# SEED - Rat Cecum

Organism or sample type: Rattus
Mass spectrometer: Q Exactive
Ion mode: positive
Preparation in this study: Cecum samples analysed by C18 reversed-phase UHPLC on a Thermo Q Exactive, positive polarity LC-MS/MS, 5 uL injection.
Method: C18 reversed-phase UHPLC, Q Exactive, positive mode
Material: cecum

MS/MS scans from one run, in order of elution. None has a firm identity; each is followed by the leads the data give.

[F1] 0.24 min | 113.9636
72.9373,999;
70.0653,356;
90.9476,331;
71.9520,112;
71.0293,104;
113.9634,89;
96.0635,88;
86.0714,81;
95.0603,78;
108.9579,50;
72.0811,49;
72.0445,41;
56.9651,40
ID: Reads as iron adduct ion (FeC2H4NO+). (p = 0.97)

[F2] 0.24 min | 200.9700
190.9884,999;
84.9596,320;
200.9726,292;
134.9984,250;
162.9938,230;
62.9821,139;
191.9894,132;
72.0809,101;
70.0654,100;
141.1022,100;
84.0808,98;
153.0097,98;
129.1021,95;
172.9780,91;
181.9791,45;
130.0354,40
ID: Formula: undetermined. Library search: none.

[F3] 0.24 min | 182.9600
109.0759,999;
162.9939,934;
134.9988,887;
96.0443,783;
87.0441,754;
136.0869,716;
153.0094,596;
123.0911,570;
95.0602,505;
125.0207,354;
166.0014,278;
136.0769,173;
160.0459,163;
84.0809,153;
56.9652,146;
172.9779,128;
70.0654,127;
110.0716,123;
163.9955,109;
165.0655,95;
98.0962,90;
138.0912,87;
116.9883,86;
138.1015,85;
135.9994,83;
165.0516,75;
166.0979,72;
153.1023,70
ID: Formula: undetermined. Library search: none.
